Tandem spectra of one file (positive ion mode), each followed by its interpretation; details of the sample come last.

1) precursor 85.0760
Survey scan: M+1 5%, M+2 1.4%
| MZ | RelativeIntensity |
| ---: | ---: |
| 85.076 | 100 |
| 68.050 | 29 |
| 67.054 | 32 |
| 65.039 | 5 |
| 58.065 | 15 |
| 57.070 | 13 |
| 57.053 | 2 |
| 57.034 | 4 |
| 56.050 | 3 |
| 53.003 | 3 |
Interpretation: Ion C4H9N2+, likely [M+H]+ of C4H8N2; structure open. tR 2506 s.

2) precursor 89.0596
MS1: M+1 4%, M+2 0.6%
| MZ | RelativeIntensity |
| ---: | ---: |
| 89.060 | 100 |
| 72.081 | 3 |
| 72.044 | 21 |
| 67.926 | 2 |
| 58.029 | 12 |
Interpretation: Best ion formula, uncertain: C4H9O2+. Another ion of the same compound would help confirm this. tR 2512 s.

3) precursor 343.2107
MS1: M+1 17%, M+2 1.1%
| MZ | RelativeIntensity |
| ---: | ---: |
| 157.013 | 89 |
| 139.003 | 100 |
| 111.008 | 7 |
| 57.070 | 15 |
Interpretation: [M+H]+ of C18H30O6; a weak lead is tributyl (Z)-prop-1-ene-1,2,3-tricarboxylate, CCCCOC(=O)C=C(CC(=O)OCCCC)C(=O)OCCCC or something close to it. Class: Carboxylic acids and derivatives. Estimated probability 0.53. tR 2506 s.
Annotated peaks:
m/z 157.013 C6H5O5+
m/z 111.008 C5H3O3+
m/z 57.070 C4H9+

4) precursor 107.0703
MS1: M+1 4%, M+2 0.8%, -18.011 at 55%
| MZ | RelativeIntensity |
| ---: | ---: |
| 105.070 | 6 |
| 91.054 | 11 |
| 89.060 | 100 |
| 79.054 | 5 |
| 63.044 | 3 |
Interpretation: [M+H]+ of C4H10O3, probably Diethylene glycol, OCCOCCO. Class: Organooxygen compounds. Estimated probability 0.71. tR 2524 s.
Chance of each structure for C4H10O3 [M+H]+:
Diethylene glycol, OCCOCCO (71%)
something else (29%)
Annotated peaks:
m/z 89.060 C4H9O2+ (loss of H2O)

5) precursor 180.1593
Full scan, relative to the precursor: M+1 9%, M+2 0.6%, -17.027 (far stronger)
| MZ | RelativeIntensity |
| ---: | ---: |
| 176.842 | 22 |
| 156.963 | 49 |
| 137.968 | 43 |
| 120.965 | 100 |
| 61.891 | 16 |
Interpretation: Likely inorganic or metal-containing ion. A better scan would help confirm this. Estimated probability 0.78. tR 2505 s.

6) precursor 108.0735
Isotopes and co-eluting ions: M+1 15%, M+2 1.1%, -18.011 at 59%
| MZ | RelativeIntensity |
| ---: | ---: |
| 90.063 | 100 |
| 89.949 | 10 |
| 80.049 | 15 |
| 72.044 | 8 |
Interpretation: Composition C4H11O3+; not identified further. The selected precursor is its M+1 isotope peak. tR 2528 s.

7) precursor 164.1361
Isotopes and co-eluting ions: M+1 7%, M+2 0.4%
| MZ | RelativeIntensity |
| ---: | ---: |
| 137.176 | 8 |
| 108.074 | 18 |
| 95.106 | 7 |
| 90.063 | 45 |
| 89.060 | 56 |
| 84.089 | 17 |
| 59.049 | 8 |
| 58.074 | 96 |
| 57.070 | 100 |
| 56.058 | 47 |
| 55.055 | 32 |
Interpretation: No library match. Formula: undetermined. Mass differences fit C4H8 to 108.074. tR 2512 s.

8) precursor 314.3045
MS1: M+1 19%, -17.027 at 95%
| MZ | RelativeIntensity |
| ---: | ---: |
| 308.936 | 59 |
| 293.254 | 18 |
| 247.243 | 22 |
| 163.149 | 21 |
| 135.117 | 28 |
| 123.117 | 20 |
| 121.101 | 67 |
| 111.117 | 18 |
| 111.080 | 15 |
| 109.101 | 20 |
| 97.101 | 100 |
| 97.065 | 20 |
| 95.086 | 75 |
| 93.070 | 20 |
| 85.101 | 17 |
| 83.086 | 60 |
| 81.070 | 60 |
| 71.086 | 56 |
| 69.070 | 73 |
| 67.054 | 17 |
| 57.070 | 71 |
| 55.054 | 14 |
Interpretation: Ion C19H40NO2+, likely [M+NH4]+ of C19H36O2; structure open. Class: Fatty Acyls. Estimated probability 0.70. tR 2510 s.
Annotated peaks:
m/z 247.243 C18H31+ (loss of CH9NO2)
m/z 163.149 C12H19+
m/z 135.117 C10H15+
m/z 123.117 C9H15+
m/z 121.101 C9H13+
m/z 111.117 C8H15+
m/z 111.080 C7H11O+
m/z 109.101 C8H13+
m/z 97.101 C7H13+
m/z 97.065 C6H9O+
m/z 95.086 C7H11+
m/z 93.070 C7H9+
m/z 85.101 C6H13+
m/z 83.086 C6H11+
m/z 81.070 C6H9+
m/z 71.086 C5H11+
m/z 69.070 C5H9+
m/z 67.054 C5H7+
m/z 57.070 C4H9+
m/z 55.054 C4H7+

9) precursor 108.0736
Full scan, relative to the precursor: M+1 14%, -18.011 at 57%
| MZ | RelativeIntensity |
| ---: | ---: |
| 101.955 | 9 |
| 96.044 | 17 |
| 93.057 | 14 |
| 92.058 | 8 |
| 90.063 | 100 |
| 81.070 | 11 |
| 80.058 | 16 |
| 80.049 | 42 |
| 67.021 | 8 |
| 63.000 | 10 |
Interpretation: Best ion formula, uncertain: C4H11O3+. The selected precursor is its M+1 isotope peak. tR 2506 s.

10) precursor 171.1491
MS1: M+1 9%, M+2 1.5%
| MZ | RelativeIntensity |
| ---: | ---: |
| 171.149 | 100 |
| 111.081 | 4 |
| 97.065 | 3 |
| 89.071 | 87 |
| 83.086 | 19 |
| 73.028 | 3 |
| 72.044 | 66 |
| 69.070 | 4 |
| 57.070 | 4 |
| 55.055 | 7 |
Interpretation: Ion C9H19N2O+, likely [M+H]+ of C9H18N2O; structure open. Estimated probability 0.89. tR 2522 s.
Chance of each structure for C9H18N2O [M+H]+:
3-Cyclohexyl-1,1-dimethylurea, CN(C)C(=O)NC1CCCCC1 (28%)
something else (72%)
Annotated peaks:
m/z 171.149 C9H19N2O+ precursor
m/z 111.081 C7H11O+ (loss of C2H8N2)
m/z 89.071 C3H9N2O+ (loss of C6H10)
m/z 83.086 C6H11+ (loss of C3H8N2O)
m/z 72.044 C3H6NO+ (loss of C6H13N)
m/z 69.070 C5H9+
m/z 57.070 C4H9+
m/z 55.055 C4H7+

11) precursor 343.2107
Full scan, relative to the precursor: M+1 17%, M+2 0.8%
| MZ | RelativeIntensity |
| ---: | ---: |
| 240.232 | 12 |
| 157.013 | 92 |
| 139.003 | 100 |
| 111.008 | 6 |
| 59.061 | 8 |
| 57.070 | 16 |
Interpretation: [M+H]+ of C18H30O6; a weak lead is tributyl (Z)-prop-1-ene-1,2,3-tricarboxylate, CCCCOC(=O)C=C(CC(=O)OCCCC)C(=O)OCCCC or something close to it. Class: Carboxylic acids and derivatives. Estimated probability 0.53. tR 2530 s.
Annotated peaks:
m/z 157.013 C6H5O5+
m/z 111.008 C5H3O3+
m/z 57.070 C4H9+

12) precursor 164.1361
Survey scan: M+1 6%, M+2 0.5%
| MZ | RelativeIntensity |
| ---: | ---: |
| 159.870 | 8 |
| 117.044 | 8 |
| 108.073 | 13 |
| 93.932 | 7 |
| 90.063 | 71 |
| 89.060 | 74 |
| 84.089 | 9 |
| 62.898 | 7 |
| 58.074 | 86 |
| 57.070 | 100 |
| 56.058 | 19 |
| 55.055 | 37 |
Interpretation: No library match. Formula: undetermined. Mass differences fit C4H8 to 108.073. tR 2505 s.

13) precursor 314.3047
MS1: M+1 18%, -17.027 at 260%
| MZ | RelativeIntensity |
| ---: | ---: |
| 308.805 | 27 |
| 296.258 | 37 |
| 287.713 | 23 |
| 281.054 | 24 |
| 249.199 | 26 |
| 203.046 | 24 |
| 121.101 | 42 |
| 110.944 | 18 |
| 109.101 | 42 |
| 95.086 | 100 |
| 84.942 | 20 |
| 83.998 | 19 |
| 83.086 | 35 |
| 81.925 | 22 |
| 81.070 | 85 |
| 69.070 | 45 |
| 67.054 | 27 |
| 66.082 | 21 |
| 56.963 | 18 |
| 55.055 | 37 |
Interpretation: Best ion formula, uncertain: C19H40NO2+. Estimated probability 0.88. tR 2518 s.
Annotated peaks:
m/z 121.101 C9H13+
m/z 109.101 C8H13+
m/z 95.086 C7H11+
m/z 83.086 C6H11+
m/z 81.070 C6H9+
m/z 69.070 C5H9+
m/z 67.054 C5H7+
m/z 55.055 C4H7+

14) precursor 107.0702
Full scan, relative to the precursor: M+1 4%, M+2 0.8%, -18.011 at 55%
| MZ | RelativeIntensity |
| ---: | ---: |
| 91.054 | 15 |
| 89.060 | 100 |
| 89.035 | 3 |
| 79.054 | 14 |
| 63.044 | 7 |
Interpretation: [M+H]+ of C4H10O3, probably Diethylene glycol, OCCOCCO. Class: Organooxygen compounds. Estimated probability 0.71. tR 2510 s.
Chance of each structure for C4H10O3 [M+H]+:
Diethylene glycol, OCCOCCO (71%)
something else (29%)
Annotated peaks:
m/z 89.060 C4H9O2+ (loss of H2O)
m/z 63.044 C2H7O2+ (loss of C2H4O)

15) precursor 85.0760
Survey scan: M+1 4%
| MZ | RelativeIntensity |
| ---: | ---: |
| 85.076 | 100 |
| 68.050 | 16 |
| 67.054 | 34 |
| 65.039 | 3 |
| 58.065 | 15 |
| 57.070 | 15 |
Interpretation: Ion C4H9N2+, likely [M+H]+ of C4H8N2; structure open. tR 2522 s.

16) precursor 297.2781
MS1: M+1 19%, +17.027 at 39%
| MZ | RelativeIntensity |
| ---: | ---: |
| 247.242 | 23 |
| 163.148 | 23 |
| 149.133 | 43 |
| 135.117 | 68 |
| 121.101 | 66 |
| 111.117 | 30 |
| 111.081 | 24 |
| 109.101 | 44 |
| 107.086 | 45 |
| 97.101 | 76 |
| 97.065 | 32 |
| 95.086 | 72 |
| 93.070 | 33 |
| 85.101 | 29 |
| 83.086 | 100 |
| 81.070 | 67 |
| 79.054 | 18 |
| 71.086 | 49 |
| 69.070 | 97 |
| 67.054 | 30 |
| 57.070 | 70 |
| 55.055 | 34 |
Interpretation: A weak lead: FA 18:1 methyl ester, C19H36O2, [M+H]+. Estimated probability 0.65. tR 2517 s.
Annotated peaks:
m/z 247.242 C18H31+ (loss of CH6O2)
m/z 163.148 C12H19+
m/z 149.133 C11H17+
m/z 135.117 C10H15+
m/z 121.101 C9H13+
m/z 111.117 C8H15+
m/z 111.081 C7H11O+
m/z 109.101 C8H13+
m/z 107.086 C8H11+
m/z 97.101 C7H13+
m/z 97.065 C6H9O+
m/z 95.086 C7H11+
m/z 93.070 C7H9+
m/z 85.101 C6H13+
m/z 83.086 C6H11+
m/z 81.070 C6H9+
m/z 79.054 C6H7+
m/z 71.086 C5H11+
m/z 69.070 C5H9+
m/z 67.054 C5H7+
m/z 57.070 C4H9+
m/z 55.055 C4H7+

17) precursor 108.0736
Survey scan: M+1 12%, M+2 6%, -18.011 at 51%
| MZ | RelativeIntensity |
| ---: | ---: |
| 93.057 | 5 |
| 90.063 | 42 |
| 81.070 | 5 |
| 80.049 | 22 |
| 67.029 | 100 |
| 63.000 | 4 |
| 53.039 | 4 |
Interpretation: Best ion formula, uncertain: C4H11O3+. The selected precursor is its M+1 isotope peak. tR 2521 s.

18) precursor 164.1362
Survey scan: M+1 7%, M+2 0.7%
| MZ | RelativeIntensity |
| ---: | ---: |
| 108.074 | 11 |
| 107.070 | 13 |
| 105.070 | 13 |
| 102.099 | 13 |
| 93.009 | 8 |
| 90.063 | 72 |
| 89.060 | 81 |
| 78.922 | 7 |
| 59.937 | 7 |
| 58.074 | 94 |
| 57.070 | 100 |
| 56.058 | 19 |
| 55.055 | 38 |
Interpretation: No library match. Formula: undetermined. Mass differences fit C4H8 to 108.074. tR 2519 s.

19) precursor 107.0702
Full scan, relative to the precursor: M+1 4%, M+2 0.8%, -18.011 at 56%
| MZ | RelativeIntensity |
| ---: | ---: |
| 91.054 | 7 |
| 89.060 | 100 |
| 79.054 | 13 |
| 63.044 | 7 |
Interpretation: [M+H]+ of C4H10O3, probably Diethylene glycol, OCCOCCO. Class: Organooxygen compounds. Estimated probability 0.71. tR 2517 s.
Chance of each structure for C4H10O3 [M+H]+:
Diethylene glycol, OCCOCCO (71%)
something else (29%)
Annotated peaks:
m/z 89.060 C4H9O2+ (loss of H2O)
m/z 63.044 C2H7O2+ (loss of C2H4O)

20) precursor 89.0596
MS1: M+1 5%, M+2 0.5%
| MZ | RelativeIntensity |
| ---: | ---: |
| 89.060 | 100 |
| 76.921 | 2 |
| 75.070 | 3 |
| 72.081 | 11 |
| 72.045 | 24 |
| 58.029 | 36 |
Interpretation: Best ion formula, uncertain: C4H9O2+. Another ion of the same compound would help confirm this. tR 2527 s.

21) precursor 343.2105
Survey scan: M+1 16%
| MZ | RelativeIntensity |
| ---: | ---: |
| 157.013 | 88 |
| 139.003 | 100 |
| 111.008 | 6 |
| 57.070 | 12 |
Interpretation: [M+H]+ of C18H30O6; a weak lead is tributyl (Z)-prop-1-ene-1,2,3-tricarboxylate, CCCCOC(=O)C=C(CC(=O)OCCCC)C(=O)OCCCC or something close to it. Class: Carboxylic acids and derivatives. Estimated probability 0.53. tR 2516 s.
Annotated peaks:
m/z 157.013 C6H5O5+
m/z 111.008 C5H3O3+
m/z 57.070 C4H9+

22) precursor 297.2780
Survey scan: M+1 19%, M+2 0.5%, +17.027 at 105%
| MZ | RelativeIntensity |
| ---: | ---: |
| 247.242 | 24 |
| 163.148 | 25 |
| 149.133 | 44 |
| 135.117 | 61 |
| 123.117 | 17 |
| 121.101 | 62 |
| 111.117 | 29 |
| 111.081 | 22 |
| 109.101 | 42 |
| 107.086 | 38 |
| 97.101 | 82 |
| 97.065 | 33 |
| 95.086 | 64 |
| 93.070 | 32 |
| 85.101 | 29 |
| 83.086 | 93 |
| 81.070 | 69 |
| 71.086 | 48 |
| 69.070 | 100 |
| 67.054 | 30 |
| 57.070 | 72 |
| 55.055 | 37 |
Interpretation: A weak lead: FA 18:1 methyl ester, C19H36O2, [M+H]+. Estimated probability 0.65. tR 2510 s.
Annotated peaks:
m/z 247.242 C18H31+ (loss of CH6O2)
m/z 163.148 C12H19+
m/z 149.133 C11H17+
m/z 135.117 C10H15+
m/z 123.117 C9H15+
m/z 121.101 C9H13+
m/z 111.117 C8H15+
m/z 111.081 C7H11O+
m/z 109.101 C8H13+
m/z 107.086 C8H11+
m/z 97.101 C7H13+
m/z 97.065 C6H9O+
m/z 95.086 C7H11+
m/z 93.070 C7H9+
m/z 85.101 C6H13+
m/z 83.086 C6H11+
m/z 81.070 C6H9+
m/z 71.086 C5H11+
m/z 69.070 C5H9+
m/z 67.054 C5H7+
m/z 57.070 C4H9+
m/z 55.055 C4H7+

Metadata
Sample origin: Mus musculus
Instrument: Thermo Exactive Plus Orbitrap
Treatment: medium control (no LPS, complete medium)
Time: 9 h
Genotype: wild type
Material: bone marrow-derived macrophages
Method: HILIC, positive mode
Run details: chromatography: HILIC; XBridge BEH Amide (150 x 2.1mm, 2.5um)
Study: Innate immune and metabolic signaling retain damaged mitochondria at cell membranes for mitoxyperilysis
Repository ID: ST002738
